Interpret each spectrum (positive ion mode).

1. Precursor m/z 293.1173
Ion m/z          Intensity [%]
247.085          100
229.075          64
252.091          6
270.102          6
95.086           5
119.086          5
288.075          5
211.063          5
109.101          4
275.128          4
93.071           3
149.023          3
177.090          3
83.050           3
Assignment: Best ion formula, uncertain: C19H17O3+. This spectrum alone may not be enough to confirm it. Some main peaks are unassigned, so the spectrum may be mixed. tR 5.4 min.

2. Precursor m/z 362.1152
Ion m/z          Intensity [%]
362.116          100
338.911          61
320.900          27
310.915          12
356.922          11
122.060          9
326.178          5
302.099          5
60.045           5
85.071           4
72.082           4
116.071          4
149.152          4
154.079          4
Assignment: Small ions: 122.060 C7H8NO+, 116.071 C5H10NO2+. No formula scored well. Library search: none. tR 4.6 min.

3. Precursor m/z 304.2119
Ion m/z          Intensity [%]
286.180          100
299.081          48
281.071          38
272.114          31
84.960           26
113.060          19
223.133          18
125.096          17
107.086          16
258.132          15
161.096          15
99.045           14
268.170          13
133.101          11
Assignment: Small ions: 125.096 C8H13O+, 113.060 C6H9O2+, 99.045 C5H7O2+. No formula scored well. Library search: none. tR 4.6 min.

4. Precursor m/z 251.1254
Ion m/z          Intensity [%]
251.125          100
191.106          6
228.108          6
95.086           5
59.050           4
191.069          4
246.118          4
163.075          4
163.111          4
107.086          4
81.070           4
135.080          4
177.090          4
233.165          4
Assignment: Best ion formula, uncertain: C12H20NaO4+. (p = 0.59). tR 4.1 min.
Annotated peaks: 251.125 C12H20NaO4+ (precursor) | 191.106 C10H16NaO2+ (C2H4O2 lost) | 135.080 C9H11O+ | 107.086 C8H11+ | 95.086 C7H11+ | 81.070 C6H9+ | 59.050 C3H7O+

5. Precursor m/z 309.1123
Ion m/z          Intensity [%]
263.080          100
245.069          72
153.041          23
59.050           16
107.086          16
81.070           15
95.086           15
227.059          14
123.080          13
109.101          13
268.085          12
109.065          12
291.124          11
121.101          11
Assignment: Best ion formula, uncertain: C19H17O4+. This spectrum alone may not be enough to confirm it. tR 5.3 min.

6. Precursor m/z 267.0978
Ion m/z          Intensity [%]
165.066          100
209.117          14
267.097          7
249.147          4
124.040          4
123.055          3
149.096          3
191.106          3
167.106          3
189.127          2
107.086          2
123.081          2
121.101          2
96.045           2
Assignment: Best ion formula, uncertain: C12H15N2O5+. (p = 0.51). tR 5.2 min.
Annotated peaks: 267.097 C12H15N2O5+ (precursor) | 165.066 C8H9N2O2+

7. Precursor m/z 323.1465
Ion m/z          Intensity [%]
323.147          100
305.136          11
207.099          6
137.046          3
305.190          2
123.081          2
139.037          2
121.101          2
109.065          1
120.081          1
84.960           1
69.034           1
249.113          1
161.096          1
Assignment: Mass differences fit H2O to 305.136. Formula candidates: C13H19N6O4+ (score 0.72, explains 75%); C15H24NaO6+ (score 0.27, explains 61%). Top candidate: [M+H]+ of C13H18N6O4. Assuming C13H19N6O4+: main product ions: 305.136 C13H17N6O3+, 207.099 C8H11N6O+, 137.046 C5H5N4O+, 123.081 C8H11O+, 121.101 C9H13+, 120.081 C8H10N+, 109.065 C7H9O+, 69.034 C4H5O+. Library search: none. tR 4.8 min.

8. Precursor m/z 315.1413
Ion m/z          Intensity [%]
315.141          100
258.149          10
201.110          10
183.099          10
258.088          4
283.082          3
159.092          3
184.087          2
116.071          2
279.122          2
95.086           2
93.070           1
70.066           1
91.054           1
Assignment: Mass differences fit 2 H2O to 279.122, C5H8O4 to 183.099. Small ions: 159.092 C10H11N2+, 116.071 C5H10NO2+, 95.086 C7H11+, 93.070 C7H9+, 91.054 C7H7+, 70.066 C4H8N+. Possible markers: 159.092 (tryptophan immonium). No formula scored well. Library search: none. tR 5.1 min.

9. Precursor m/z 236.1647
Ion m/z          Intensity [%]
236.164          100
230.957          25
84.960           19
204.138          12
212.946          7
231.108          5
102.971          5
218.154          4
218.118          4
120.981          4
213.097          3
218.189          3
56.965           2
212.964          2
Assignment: Composition C14H22NO2+; not identified further. A better scan would help confirm this. tR 5.3 min.

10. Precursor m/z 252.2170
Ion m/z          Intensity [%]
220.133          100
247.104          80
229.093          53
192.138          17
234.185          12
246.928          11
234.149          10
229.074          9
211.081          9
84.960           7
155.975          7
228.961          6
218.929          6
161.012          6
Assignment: Best ion formula, uncertain: C12H30NO4+. Another ion of the same compound would help confirm this. Some main peaks are unassigned, so the spectrum may be mixed. tR 5.3 min.

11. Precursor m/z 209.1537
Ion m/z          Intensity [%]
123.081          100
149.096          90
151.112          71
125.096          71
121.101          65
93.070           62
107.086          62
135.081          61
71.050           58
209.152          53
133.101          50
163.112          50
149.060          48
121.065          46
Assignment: C13H21O2+; most likely C13H20O2 as [M+H]+. No structure assigned. (p = 0.76). tR 4.3 min.
Possible structures for C13H20O2 [M+H]+ (probability): CC(=O)C=CC12OC1(C)CCCC2(C)C: 0.16 | 3,5,5-trimethyl-4-(3-oxobutyl)cyclohex-2-en-1-one, CC(=O)CCC1C(C)=CC(=O)CC1(C)C: 0.09 | none of these: 0.75
Annotated peaks: 209.152 C13H21O2+ (precursor) | 163.112 C11H15O+ (C2H6O lost) | 151.112 C10H15O+ (C3H6O lost) | 149.096 C10H13O+ (C3H8O lost) | 135.081 C9H11O+ (C4H10O lost) | 133.101 C10H13+ (C3H8O2 lost) | 125.096 C8H13O+ (C5H8O lost) | 123.081 C8H11O+ (C5H10O lost) | 121.101 C9H13+ (C4H8O2 lost) | 121.065 C8H9O+ (C5H12O lost) | 107.086 C8H11+ | 93.070 C7H9+ | 71.050 C4H7O+

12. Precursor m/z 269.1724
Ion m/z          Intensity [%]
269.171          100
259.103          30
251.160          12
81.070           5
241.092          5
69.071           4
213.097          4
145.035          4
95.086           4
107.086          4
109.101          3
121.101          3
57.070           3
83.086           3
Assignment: Small ions: 83.086 C6H11+, 57.070 C4H9+. No formula scored well. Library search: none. tR 4.4 min.

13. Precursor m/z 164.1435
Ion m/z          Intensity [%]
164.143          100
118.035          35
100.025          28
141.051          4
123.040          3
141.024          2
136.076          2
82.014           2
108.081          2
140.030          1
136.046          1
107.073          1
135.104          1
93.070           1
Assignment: Best ion formula, uncertain: C11H18N+. This spectrum alone may not be enough to confirm it. tR 4.9 min.

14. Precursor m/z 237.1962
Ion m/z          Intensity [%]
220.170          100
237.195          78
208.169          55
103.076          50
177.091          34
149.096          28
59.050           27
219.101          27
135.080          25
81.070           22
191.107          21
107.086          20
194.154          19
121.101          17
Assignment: Mass differences fit NH3 to 220.170. Small ions: 149.096 C10H13O+, 135.080 C9H11O+, 121.101 C9H13+, 107.086 C8H11+, 81.070 C6H9+. No formula scored well. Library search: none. tR 4.4 min.

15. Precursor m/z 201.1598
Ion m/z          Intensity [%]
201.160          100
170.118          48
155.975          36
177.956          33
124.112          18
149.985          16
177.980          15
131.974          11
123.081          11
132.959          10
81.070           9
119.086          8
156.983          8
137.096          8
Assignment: Best ion formula, uncertain: C10H21N2O2+. tR 4.2 min.

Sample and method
Source given for the study: environmental samples
Extract: PPL solid-phase extraction
Method: laboratory 7
Material: algae extract
Study: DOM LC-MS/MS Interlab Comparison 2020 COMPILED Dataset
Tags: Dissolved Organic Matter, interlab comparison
